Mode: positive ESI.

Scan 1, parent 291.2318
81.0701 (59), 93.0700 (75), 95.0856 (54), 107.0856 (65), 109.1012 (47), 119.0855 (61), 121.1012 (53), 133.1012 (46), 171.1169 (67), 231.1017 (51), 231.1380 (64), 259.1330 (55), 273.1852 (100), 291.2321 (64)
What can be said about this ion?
Ion formula C19H31O2+; adduct and structure open. May be an in-source fragment. Confidence 0.99. Eluted at 9.7 min.
Peaks:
  291.2321: C19H31O2+ (precursor)
  133.1012: C10H13+
  121.1012: C9H13+
  119.0855: C9H11+
  109.1012: C8H13+
  107.0856: C8H11+
  95.0856: C7H11+
  93.0700: C7H9+
  81.0701: C6H9+

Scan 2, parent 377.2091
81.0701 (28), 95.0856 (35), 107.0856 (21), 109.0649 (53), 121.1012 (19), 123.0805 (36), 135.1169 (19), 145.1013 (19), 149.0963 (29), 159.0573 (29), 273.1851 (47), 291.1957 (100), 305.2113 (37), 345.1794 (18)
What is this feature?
Ion formula probably C20H34KO4+. Confidence 0.51. Eluted at 9.9 min.
Peaks:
  305.2113: C19H29O3+ loss of CH5KO
  291.1957: C18H27O3+ loss of C2H7KO
  273.1851: C18H25O2+
  159.0573: C9H12K+
  149.0963: C10H13O+
  145.1013: C11H13+
  135.1169: C10H15+
  123.0805: C8H11O+
  121.1012: C9H13+
  109.0649: C7H9O+
  107.0856: C8H11+
  95.0856: C7H11+
  81.0701: C6H9+

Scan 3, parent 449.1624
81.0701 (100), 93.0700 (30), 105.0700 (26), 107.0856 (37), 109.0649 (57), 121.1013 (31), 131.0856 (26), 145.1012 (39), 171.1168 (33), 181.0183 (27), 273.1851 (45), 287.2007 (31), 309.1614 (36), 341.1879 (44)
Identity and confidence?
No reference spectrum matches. Formula: undetermined. Low-mass fragments fit 171.1168 C13H15+, 145.1012 C11H13+, 131.0856 C10H11+, 121.1013 C9H13+, 109.0649 C7H9O+, 107.0856 C8H11+, 105.0700 C8H9+, 93.0700 C7H9+, 81.0701 C6H9+. Eluted at 9.9 min.

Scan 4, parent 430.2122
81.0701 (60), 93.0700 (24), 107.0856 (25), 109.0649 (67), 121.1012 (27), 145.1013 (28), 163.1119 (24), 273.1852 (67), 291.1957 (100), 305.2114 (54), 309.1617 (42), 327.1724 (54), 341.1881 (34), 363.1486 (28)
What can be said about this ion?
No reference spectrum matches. Formula: undetermined. Low-mass fragments fit 163.1119 C11H15O+, 145.1013 C11H13+, 121.1012 C9H13+, 109.0649 C7H9O+, 107.0856 C8H11+, 93.0700 C7H9+, 81.0701 C6H9+. Eluted at 9.9 min.

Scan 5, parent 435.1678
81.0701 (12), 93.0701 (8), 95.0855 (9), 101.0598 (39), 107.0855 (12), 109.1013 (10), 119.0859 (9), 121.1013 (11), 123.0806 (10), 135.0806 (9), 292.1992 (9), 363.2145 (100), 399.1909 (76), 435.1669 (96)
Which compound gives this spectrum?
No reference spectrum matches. Formula: undetermined. Mass differences fit HCl to 399.1909. Low-mass fragments fit 135.0806 C9H11O+, 123.0806 C8H11O+, 121.1013 C9H13+, 119.0859 C9H11+, 109.1013 C8H13+, 107.0855 C8H11+, 101.0598 C5H9O2+, 95.0855 C7H11+, 93.0701 C7H9+, 81.0701 C6H9+. Eluted at 10.0 min.

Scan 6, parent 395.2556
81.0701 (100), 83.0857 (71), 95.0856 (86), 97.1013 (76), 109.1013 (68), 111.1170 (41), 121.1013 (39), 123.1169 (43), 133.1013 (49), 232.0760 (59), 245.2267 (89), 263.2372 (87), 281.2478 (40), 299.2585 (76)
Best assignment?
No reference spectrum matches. Tentative formulas, best first: C19H40O6P+, score 0.50; C24H36NaO3+, score 0.10. Low-mass fragments fit 133.1013 C10H13+, 123.1169 C9H15+, 121.1013 C9H13+, 111.1170 C8H15+, 109.1013 C8H13+, 97.1013 C7H13+, 95.0856 C7H11+, 83.0857 C6H11+, 81.0701 C6H9+. Eluted at 10.2 min.

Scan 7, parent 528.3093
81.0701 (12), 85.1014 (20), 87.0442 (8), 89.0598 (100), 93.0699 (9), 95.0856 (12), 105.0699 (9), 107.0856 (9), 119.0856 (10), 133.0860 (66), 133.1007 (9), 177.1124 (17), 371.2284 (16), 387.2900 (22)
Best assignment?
Ion formula C27H47NO7P+; adduct and structure open. This scan alone may not settle the call. Confidence 0.97. Eluted at 10.3 min.
Peaks:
  387.2900: C25H39O3+
  133.1007: C10H13+
  119.0856: C9H11+
  107.0856: C8H11+
  105.0699: C8H9+
  95.0856: C7H11+
  93.0699: C7H9+
  87.0442: C4H7O2+
  85.1014: C6H13+
  81.0701: C6H9+

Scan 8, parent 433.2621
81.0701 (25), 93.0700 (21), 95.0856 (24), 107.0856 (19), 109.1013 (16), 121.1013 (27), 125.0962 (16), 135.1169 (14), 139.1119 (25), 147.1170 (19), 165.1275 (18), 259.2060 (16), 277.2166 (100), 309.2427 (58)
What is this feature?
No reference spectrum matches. Tentative formulas, best first: C22H41O6S+, score 0.81. Top candidate: [M+H]+ of C22H40O6S. If C22H41O6S+: fragments: 309.2427 C19H33O3+, 277.2166 C18H29O2+, 165.1275 C11H17O+, 147.1170 C11H15+, 139.1119 C9H15O+, 135.1169 C10H15+, 125.0962 C8H13O+, 121.1013 C9H13+, 109.1013 C8H13+, 107.0856 C8H11+, 95.0856 C7H11+, 93.0700 C7H9+, 81.0701 C6H9+. Eluted at 10.6 min.

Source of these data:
Source given for the study: environmental samples
Mass spectrometer: Q Exactive
Study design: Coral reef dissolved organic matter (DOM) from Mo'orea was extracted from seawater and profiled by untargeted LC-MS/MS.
Method: Q Exactive LC-MS/MS, PPL extract
Setting: coral reef, Mo'orea
Material: seawater DOM (PPL extract)
Project: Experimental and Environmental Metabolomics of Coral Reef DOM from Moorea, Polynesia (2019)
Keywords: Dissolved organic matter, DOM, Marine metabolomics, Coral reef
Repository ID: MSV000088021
